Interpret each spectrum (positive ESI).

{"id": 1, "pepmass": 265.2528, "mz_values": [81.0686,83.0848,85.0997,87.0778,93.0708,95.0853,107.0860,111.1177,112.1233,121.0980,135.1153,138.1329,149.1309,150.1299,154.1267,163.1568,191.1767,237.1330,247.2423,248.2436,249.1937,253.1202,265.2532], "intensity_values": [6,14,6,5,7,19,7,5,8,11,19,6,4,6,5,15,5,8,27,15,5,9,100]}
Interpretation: The ion is C18H33O+. Retention time: 7.7 min.

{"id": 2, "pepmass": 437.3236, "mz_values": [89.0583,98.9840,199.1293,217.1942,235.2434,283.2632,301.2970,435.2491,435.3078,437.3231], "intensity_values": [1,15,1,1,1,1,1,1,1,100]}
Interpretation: Ion formula probably C24H46NaO5+. Another ion of the same compound would help confirm this. (p = 0.68). Retention time: 7.7 min.
Peak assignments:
  217.1942 C16H25+
  283.2632 C18H35O2+
  437.3231 precursor

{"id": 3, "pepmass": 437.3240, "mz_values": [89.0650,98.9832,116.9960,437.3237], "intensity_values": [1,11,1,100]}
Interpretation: Ion formula probably C24H46NaO5+. Another ion of the same compound would help confirm this. (p = 0.70). Retention time: 7.7 min.

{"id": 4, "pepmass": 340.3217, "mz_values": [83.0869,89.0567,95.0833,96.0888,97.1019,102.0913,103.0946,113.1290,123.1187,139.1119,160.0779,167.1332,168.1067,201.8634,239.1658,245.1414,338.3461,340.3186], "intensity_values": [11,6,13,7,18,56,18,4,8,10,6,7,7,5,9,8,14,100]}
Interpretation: C21H42NO2+; most likely C21H41NO2 as [M+H]+. No structure assigned. Retention time: 7.7 min.

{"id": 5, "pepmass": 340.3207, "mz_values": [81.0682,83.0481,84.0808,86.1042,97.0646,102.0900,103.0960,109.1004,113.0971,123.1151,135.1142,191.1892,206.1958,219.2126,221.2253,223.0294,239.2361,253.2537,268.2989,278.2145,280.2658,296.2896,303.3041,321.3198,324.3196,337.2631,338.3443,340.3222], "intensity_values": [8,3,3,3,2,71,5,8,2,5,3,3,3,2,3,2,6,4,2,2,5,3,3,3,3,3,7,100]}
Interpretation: The ion is C21H42NO2+. This scan alone may not settle the call. Retention time: 7.8 min.

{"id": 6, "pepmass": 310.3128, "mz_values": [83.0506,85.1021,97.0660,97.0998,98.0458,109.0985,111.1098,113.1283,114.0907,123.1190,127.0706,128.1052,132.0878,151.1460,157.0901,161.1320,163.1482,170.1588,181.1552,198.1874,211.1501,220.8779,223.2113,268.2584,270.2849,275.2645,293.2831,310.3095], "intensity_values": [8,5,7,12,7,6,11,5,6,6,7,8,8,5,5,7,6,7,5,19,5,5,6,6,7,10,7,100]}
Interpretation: Not annotated. Retention time: 7.8 min.

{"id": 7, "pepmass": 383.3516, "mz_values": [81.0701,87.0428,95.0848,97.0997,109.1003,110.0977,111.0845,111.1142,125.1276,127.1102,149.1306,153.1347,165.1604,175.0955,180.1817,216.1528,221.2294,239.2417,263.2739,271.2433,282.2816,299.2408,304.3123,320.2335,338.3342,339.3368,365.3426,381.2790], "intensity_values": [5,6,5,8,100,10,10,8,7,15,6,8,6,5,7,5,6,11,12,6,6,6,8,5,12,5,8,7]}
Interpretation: C24H47O3+; most likely C24H46O3 as [M+H]+. No structure assigned. (p = 0.75). Retention time: 7.8 min.
Peak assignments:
  81.0701 C6H9+
  87.0428 C4H7O2+
  95.0848 C7H11+
  109.1003 C8H13+
  263.2739 C19H35+
  365.3426 C24H45O2+ loss of H2O

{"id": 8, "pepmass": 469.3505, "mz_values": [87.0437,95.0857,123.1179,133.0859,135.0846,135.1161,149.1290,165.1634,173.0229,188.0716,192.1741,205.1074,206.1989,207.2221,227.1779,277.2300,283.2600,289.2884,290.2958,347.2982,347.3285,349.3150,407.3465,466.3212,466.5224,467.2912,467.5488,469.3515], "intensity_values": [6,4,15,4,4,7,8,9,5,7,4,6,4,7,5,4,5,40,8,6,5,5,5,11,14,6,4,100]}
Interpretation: Ion formula probably C27H49O6+. This scan alone may not settle the call. Retention time: 7.8 min.

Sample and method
Source: Homo sapiens
Mass spectrometer: maXis
Study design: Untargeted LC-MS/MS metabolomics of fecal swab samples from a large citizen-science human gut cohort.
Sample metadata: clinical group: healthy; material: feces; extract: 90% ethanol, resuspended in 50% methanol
Study: AmericanGut3K dataset
Accession: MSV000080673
